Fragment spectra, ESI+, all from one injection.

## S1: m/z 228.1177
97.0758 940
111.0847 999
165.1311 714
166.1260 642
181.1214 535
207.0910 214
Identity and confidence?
Composition C9H19NNaO4+; not identified further. Another ion of the same compound would help confirm this. Elutes at 244 s.

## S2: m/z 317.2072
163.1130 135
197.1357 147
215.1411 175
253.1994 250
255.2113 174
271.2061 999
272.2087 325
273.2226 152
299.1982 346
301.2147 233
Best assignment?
Likely formula C20H28O3 ([M+H]+, ion C20H29O3+). A better scan would help confirm this. Elutes at 302 s.
Candidates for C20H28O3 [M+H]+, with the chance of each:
7-oxo-13-epi-pimara-8,15-dien-18-oic acid, C=CC1(C)CCC2=C(C1)C(=O)CC1C(C)(C(=O)O)CCCC21C: 26%
Gibberellin A12 aldehyde, C=C1CC23CC1CCC2C1(C)CCCC(C)(C(=O)O)C1C3C=O: 18%
something else: 56%
Peak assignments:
163.1130 C11H15O+
215.1411 C15H19O+
255.2113 C19H27+ (CH2O3 lost)
271.2061 C19H27O+ (CH2O2 lost)
273.2226 C19H29O+ (CO2 lost)
299.1982 C20H27O2+ (H2O lost)

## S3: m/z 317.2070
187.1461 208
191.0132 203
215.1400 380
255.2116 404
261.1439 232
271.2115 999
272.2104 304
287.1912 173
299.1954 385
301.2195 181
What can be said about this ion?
Composition C20H29O3+; not identified further. A better scan would help confirm this. Elutes at 279 s.

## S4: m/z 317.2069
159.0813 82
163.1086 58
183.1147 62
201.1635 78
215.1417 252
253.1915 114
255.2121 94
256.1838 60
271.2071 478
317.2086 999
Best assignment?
Likely formula C20H28O3 ([M+H]+, ion C20H29O3+). A better scan would help confirm this. Elutes at 282 s.
Peak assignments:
159.0813 C11H11O+
183.1147 C14H15+
201.1635 C15H21+
215.1417 C15H19O+
255.2121 C19H27+ (CH2O3 lost)
271.2071 C19H27O+ (CH2O2 lost)
317.2086 C20H29O3+ precursor

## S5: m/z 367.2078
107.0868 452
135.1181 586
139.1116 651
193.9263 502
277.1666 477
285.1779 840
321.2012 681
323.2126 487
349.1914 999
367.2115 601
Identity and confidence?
Ion formula probably C20H31O6+. Another ion of the same compound would help confirm this. Much of the strong signal is not assigned to this ion. Elutes at 275 s.

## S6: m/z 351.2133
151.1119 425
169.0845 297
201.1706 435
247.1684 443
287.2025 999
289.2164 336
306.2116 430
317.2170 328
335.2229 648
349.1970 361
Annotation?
Ion formula probably C20H31O5+. Elutes at 303 s.
Peak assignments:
151.1119 C10H15O+
169.0845 C9H13O3+
247.1684 C16H23O2+
287.2025 C19H27O2+ (CH2O2 + H2O lost)
289.2164 C19H29O2+ (CH2O3 lost)

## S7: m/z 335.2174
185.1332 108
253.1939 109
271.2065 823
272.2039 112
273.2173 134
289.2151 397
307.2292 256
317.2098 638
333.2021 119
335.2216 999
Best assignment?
Ion formula probably C20H31O4+. Elutes at 294 s.
Peak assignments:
185.1332 C14H17+
253.1939 C19H25+ (CH6O4 lost)
271.2065 C19H27O+ (CH2O2 + H2O lost)
289.2151 C19H29O2+ (CH2O2 lost)
307.2292 C19H31O3+ (CO lost)
317.2098 C20H29O3+ (H2O lost)
335.2216 C20H31O4+ precursor

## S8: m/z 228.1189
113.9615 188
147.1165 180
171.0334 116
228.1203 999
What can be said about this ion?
Ion formula probably C9H19NNaO4+. Another ion of the same compound would help confirm this. Elutes at 245 s.

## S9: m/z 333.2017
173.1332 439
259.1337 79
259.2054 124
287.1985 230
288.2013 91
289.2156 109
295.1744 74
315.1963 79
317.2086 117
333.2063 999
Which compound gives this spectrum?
Ion formula probably C20H29O4+. A better scan would help confirm this. Elutes at 279 s.
Peak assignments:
173.1332 C13H17+
259.1337 C16H19O3+ (C4H10O lost)
259.2054 C18H27O+ (C2H2O3 lost)
287.1985 C19H27O2+ (CH2O2 lost)
289.2156 C19H29O2+ (CO2 lost)
315.1963 C20H27O3+ (H2O lost)
333.2063 C20H29O4+ precursor

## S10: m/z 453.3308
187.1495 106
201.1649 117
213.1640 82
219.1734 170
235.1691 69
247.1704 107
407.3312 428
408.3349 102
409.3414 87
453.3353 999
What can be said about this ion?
Composition C30H45O3+; not identified further. A better scan would help confirm this. Elutes at 301 s.
Peak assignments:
187.1495 C14H19+
201.1649 C15H21+
213.1640 C16H21+
219.1734 C15H23O+
235.1691 C15H23O2+
247.1704 C16H23O2+
407.3312 C29H43O+ (CH2O2 lost)
409.3414 C29H45O+ (CO2 lost)
453.3353 C30H45O3+ precursor

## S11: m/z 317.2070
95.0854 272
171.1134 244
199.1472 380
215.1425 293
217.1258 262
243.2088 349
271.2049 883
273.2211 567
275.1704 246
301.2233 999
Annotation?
Composition C20H29O3+; not identified further. A better scan would help confirm this. Elutes at 298 s.

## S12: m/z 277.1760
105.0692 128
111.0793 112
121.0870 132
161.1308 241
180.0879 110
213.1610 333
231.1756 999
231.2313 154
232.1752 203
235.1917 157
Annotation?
Ion formula probably C17H25O3+. A better scan would help confirm this. Elutes at 267 s.
Peak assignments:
105.0692 C8H9+
111.0793 C7H11O+
121.0870 C5H13O3+
161.1308 C12H17+
213.1610 C16H21+ (CH2O2 + H2O lost)
231.1756 C16H23O+ (CH2O2 lost)

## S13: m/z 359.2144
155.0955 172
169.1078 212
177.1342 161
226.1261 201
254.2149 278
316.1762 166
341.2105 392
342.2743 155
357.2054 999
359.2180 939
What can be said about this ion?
Ion formula probably C20H32NaO4+. Another ion of the same compound would help confirm this. Elutes at 269 s.

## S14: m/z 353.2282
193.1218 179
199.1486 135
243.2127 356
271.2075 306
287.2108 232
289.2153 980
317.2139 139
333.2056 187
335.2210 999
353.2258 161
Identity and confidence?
Likely formula C20H32O5 ([M+H]+, ion C20H33O5+). A better scan would help confirm this. Elutes at 268 s.
Candidates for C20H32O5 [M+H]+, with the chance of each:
CC1(C(=O)O)CCCC2(C)C3CCC4(O)CC3(CCC12)CC4(O)CO: 12%
something else: 88%
Peak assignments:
193.1218 C12H17O2+
243.2127 C18H27+
271.2075 C19H27O+ (CH6O4 lost)
289.2153 C19H29O2+ (CH2O2 + H2O lost)
317.2139 C20H29O3+ (2 H2O lost)
335.2210 C20H31O4+ (H2O lost)

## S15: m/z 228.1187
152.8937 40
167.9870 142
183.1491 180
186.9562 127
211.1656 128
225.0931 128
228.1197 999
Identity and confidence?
Composition C9H19NNaO4+; not identified further. Another ion of the same compound would help confirm this. Elutes at 279 s.

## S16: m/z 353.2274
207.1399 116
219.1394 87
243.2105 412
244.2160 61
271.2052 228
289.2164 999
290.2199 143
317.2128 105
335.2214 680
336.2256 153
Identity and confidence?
Likely formula C20H32O5 ([M+H]+, ion C20H33O5+). A better scan would help confirm this. Elutes at 273 s.
Peak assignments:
207.1399 C13H19O2+
219.1394 C14H19O2+
243.2105 C18H27+
271.2052 C19H27O+ (CH6O4 lost)
289.2164 C19H29O2+ (CH2O2 + H2O lost)
317.2128 C20H29O3+ (2 H2O lost)
335.2214 C20H31O4+ (H2O lost)

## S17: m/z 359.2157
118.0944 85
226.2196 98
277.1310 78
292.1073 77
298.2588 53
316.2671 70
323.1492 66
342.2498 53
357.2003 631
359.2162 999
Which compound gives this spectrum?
Ion formula probably C20H32NaO4+. A better scan would help confirm this. Elutes at 282 s.

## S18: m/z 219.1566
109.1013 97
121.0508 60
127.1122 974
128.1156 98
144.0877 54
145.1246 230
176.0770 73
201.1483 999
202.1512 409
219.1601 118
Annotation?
Tentatively the lipid MG 8:0 (C11H22O4, [M+H]+). Elutes at 256 s.
Peak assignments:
109.1013 C8H13+
121.0508 C4H9O4+ (C7H14 lost)
127.1122 C8H15O+ (C3H8O3 lost)
201.1483 C11H21O3+ (H2O lost)
219.1601 C11H23O4+ precursor

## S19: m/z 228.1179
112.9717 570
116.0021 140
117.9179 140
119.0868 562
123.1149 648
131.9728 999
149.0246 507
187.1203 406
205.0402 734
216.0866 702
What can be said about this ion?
Ion formula probably C9H19NNaO4+. Another ion of the same compound would help confirm this. Elutes at 258 s.

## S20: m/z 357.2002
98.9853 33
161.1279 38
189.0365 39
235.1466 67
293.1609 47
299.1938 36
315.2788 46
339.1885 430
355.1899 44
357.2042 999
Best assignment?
Ion formula probably C20H30NaO4+. A better scan would help confirm this. Elutes at 311 s.

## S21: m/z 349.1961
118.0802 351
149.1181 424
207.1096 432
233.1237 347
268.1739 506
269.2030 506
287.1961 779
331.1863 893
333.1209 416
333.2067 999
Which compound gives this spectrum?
Ion formula probably C20H29O5+. A better scan would help confirm this. Elutes at 276 s.

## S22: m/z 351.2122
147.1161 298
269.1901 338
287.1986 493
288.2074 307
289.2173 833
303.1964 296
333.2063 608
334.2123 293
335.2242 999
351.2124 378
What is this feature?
Ion formula probably C20H31O5+. A better scan would help confirm this. Elutes at 286 s.
Peak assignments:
147.1161 C11H15+
269.1901 C19H25O+ (CH6O4 lost)
287.1986 C19H27O2+ (CH2O2 + H2O lost)
289.2173 C19H29O2+ (CH2O3 lost)
303.1964 C19H27O3+ (CH4O2 lost)
333.2063 C20H29O4+ (H2O lost)
351.2124 C20H31O5+ precursor

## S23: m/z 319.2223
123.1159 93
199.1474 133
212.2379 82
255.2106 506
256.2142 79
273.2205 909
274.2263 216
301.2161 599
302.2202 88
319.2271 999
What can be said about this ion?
Likely formula C20H30O3 ([M+H]+, ion C20H31O3+). Likely class: Prenol lipids. Elutes at 288 s.
Candidates, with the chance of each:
Isosteviol, CC12CCC3C(CCC4C(C)(C(=O)O)CCCC34C)(CC1=O)C2 as [M+H]+: 12%
Steviol, C=C1CC23CCC4C(C)(C(=O)O)CCCC4(C)C2CCC1(O)C3 as [M+H]+: 9%
C=C1CCC2C(C)(C(=O)O)CCCC2(C)C1CCC(=CCO)CO as [M+H-H2O]+: 7%
CC(C)C1=CC2(O)CCC3C(C)(C)CCCC34C(=O)OC24CC1 as [M+H]+: 5%
something else: 67%
Peak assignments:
123.1159 C9H15+
199.1474 C15H19+
255.2106 C19H27+ (CH2O2 + H2O lost)
273.2205 C19H29O+ (CH2O2 lost)
301.2161 C20H29O2+ (H2O lost)
319.2271 C20H31O3+ precursor

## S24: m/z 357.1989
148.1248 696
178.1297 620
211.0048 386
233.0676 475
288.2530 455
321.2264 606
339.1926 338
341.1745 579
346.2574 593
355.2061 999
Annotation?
Ion formula probably C20H30NaO4+. Another ion of the same compound would help confirm this. Elutes at 298 s.

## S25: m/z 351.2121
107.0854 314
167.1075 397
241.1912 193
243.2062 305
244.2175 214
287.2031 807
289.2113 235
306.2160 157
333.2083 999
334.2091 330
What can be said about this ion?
Likely formula C20H30O5 ([M+H]+, ion C20H31O5+). A better scan would help confirm this. Elutes at 280 s.
Peak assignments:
107.0854 C8H11+
167.1075 C10H15O2+
287.2031 C19H27O2+ (CH2O2 + H2O lost)
333.2083 C20H29O4+ (H2O lost)

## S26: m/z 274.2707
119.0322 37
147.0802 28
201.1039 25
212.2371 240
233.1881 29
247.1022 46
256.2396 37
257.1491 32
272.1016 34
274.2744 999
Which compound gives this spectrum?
Ion formula probably C16H36NO2+. A better scan would help confirm this. Elutes at 286 s.
Peak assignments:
212.2371 C14H30N+ (C2H6O2 lost)
274.2744 C16H36NO2+ precursor

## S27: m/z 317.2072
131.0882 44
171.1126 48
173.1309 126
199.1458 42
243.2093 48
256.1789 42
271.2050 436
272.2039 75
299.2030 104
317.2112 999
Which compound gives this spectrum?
Ion formula probably C20H29O3+. A better scan would help confirm this. Elutes at 295 s.
Peak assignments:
173.1309 C13H17+
199.1458 C15H19+
243.2093 C18H27+ (C2H2O3 lost)
271.2050 C19H27O+ (CH2O2 lost)
299.2030 C20H27O2+ (H2O lost)
317.2112 C20H29O3+ precursor

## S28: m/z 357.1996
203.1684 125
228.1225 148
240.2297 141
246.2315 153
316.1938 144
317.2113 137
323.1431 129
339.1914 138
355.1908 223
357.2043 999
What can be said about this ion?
Ion formula probably C20H30NaO4+. A better scan would help confirm this. Elutes at 306 s.

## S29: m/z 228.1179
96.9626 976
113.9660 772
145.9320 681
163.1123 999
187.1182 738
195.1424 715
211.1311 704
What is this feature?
Composition C9H19NNaO4+; not identified further. Another ion of the same compound would help confirm this. Elutes at 259 s.

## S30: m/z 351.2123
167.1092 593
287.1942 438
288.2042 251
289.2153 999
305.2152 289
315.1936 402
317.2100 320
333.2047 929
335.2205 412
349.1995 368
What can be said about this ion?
Ion formula probably C20H31O5+. A better scan would help confirm this. Elutes at 281 s.

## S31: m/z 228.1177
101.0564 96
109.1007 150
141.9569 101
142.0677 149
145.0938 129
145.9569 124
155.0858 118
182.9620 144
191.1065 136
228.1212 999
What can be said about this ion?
Composition C9H19NNaO4+; not identified further. Another ion of the same compound would help confirm this. Elutes at 248 s.

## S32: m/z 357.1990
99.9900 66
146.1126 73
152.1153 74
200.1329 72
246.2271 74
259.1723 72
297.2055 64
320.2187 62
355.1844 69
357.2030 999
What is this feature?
Ion formula probably C20H30NaO4+. Another ion of the same compound would help confirm this. Elutes at 291 s.

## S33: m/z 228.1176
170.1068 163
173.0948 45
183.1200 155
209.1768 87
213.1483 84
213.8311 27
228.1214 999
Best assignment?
Composition C9H19NNaO4+; not identified further. Another ion of the same compound would help confirm this. Elutes at 247 s.

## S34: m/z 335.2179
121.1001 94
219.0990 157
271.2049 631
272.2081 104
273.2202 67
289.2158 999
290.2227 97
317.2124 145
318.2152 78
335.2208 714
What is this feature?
Likely formula C20H30O4 ([M+H]+, ion C20H31O4+). A better scan would help confirm this. Elutes at 283 s.
Peak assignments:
121.1001 C9H13+
219.0990 C13H15O3+
271.2049 C19H27O+ (CH2O2 + H2O lost)
273.2202 C19H29O+ (CH2O3 lost)
289.2158 C19H29O2+ (CH2O2 lost)
317.2124 C20H29O3+ (H2O lost)
335.2208 C20H31O4+ precursor

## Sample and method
Species: Homo sapiens
Instrument: maXis
Preparation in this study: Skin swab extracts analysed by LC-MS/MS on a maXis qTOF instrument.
Material: skin swab extract
Project: skin swabs
